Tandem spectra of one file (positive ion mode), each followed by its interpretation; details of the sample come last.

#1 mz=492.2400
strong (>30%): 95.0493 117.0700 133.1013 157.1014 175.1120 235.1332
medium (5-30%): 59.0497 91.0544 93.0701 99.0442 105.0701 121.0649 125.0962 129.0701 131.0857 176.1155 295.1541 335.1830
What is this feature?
Likely formula C22H34O11 ([M+NH4]+, ion C22H38NO11+). A better scan would help confirm this. Confidence 0.70. It comes off at 182 s.
Fragment ions: 295.1541: C16H23O5+; 235.1332: C14H19O3+; 175.1120: C12H15O+; 157.1014: C12H13+; 133.1013: C10H13+; 131.0857: C10H11+; 129.0701: C10H9+; 121.0649: C8H9O+; 117.0700: C9H9+; 105.0701: C8H9+; 99.0442: C5H7O2+; 95.0493: C6H7O+; 93.0701: C7H9+; 91.0544: C7H7+; 59.0497: C3H7O+

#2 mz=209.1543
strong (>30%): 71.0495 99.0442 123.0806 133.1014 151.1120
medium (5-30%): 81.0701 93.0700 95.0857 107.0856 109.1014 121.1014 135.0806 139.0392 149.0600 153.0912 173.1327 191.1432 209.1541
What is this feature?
Likely formula C13H20O2 ([M+H]+, ion C13H21O2+). Confidence 0.78. It comes off at 183 s.
Possible structures for C13H20O2 [M+H]+ (probability): 0.11 CC(=O)C=CC12OC1(C)CCCC2(C)C; 0.09 3,5,5-trimethyl-4-(3-oxobutyl)cyclohex-2-en-1-one, CC(=O)CCC1C(C)=CC(=O)CC1(C)C; 0.80 none of these
Fragment ions: 209.1541: C13H21O2+ precursor; 191.1432: C13H19O+ (loss of H2O); 173.1327: C13H17+ (loss of 2 H2O); 153.0912: C9H13O2+ (loss of C4H8); 151.1120: C10H15O+ (loss of C3H6O); 135.0806: C9H11O+ (loss of C4H10O); 133.1014: C10H13+ (loss of C3H8O2); 109.1014: C8H13+; 107.0856: C8H11+; 99.0442: C5H7O2+; 95.0857: C7H11+; 93.0700: C7H9+; 81.0701: C6H9+; 71.0495: C4H7O+

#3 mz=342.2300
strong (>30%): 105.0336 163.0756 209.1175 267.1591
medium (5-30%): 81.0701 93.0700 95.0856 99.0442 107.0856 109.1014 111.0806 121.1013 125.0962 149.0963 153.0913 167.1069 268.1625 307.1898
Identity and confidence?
Best ion formula, uncertain: C18H32NO5+. A better scan would help confirm this. Confidence 0.52. It comes off at 184 s.
Fragment ions: 307.1898: C18H27O4+ (loss of H2O + NH3); 267.1591: C15H23O4+ (loss of C3H9NO); 209.1175: C12H17O3+; 167.1069: C10H15O2+; 163.0756: C10H11O2+; 153.0913: C9H13O2+; 149.0963: C10H13O+; 111.0806: C7H11O+; 109.1014: C8H13+; 107.0856: C8H11+; 105.0336: C7H5O+; 99.0442: C5H7O2+; 95.0856: C7H11+; 93.0700: C7H9+; 81.0701: C6H9+

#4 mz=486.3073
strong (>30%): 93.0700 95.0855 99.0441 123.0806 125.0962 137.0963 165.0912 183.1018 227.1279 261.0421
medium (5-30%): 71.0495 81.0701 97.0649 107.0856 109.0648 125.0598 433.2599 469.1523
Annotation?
Best ion formula, uncertain: C25H44NO8+. This ion alone may not settle the call. Confidence 0.66. It comes off at 182 s.
Fragment ions: 433.2599: C25H37O6+ (loss of 2 H2O + NH3); 227.1279: C12H19O4+; 183.1018: C10H15O3+; 165.0912: C10H13O2+; 137.0963: C9H13O+; 125.0598: C7H9O2+; 109.0648: C7H9O+; 107.0856: C8H11+; 99.0441: C5H7O2+; 97.0649: C6H9O+; 95.0855: C7H11+; 93.0700: C7H9+; 81.0701: C6H9+; 71.0495: C4H7O+

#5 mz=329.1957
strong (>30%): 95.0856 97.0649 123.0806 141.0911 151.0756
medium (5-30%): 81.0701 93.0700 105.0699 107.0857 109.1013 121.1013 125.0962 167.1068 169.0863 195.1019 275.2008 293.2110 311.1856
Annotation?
Likely formula C17H28O6 ([M+H]+, ion C17H29O6+). Confidence 0.80. It comes off at 181 s.
Fragment ions: 311.1856: C17H27O5+ (loss of H2O); 195.1019: C11H15O3+; 169.0863: C9H13O3+; 167.1068: C10H15O2+; 151.0756: C9H11O2+; 141.0911: C8H13O2+; 109.1013: C8H13+; 107.0857: C8H11+; 105.0699: C8H9+; 97.0649: C6H9O+; 95.0856: C7H11+; 93.0700: C7H9+; 81.0701: C6H9+

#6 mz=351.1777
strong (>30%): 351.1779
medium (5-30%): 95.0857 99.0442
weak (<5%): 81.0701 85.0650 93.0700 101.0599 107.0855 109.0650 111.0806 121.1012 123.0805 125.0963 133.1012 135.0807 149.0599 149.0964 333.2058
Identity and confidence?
Likely formula C17H28O6 ([M+Na]+, ion C17H28NaO6+). This ion alone may not settle the call. Confidence 0.74. It comes off at 181 s.
Fragment ions: 351.1779: C17H28NaO6+ precursor; 149.0964: C10H13O+; 149.0599: C9H9O2+; 135.0807: C9H11O+; 133.1012: C10H13+; 111.0806: C7H11O+; 109.0650: C7H9O+; 107.0855: C8H11+; 101.0599: C5H9O2+; 99.0442: C5H7O2+; 95.0857: C7H11+; 93.0700: C7H9+; 85.0650: C5H9O+; 81.0701: C6H9+

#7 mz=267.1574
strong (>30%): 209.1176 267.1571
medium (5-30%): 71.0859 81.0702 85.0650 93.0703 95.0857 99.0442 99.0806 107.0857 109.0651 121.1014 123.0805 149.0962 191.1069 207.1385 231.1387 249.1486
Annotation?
Losses from the precursor: H2O to 249.1486. Formula candidates: C15H23O4+ (score 0.84, explains 96%). If C15H23O4+: main product ions: 249.1486 C15H21O3+, 231.1387 C15H19O2+, 209.1176 C12H17O3+, 207.1385 C13H19O2+, 191.1069 C12H15O2+, 149.0962 C10H13O+, 109.0651 C7H9O+, 107.0857 C8H11+, 99.0806 C6H11O+, 99.0442 C5H7O2+, 95.0857 C7H11+, 93.0703 C7H9+, 85.0650 C5H9O+, 81.0702 C6H9+, 71.0859 C5H11+. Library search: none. It comes off at 183 s.

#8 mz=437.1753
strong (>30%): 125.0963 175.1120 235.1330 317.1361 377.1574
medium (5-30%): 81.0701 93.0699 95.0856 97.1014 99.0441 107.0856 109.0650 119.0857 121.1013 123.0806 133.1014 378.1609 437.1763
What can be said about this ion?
Likely formula C20H30O9 ([M+Na]+, ion C20H30NaO9+). A better scan would help confirm this. Confidence 0.80. It comes off at 182 s.
Fragment ions: 437.1763: C20H30NaO9+ precursor; 377.1574: C18H26NaO7+ (loss of C2H4O2); 317.1361: C16H22NaO5+; 235.1330: C14H19O3+; 175.1120: C12H15O+; 133.1014: C10H13+; 119.0857: C9H11+; 109.0650: C7H9O+; 107.0856: C8H11+; 99.0441: C5H7O2+; 97.1014: C7H13+; 95.0856: C7H11+; 93.0699: C7H9+; 81.0701: C6H9+

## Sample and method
Species: Homo sapiens
Mass spectrometer: Q Exactive
This injection: time: day 0; method: C18 reverse phase, positive ESI, Q Exactive; extract: ethanol-water (9:1); material: arm skin swab
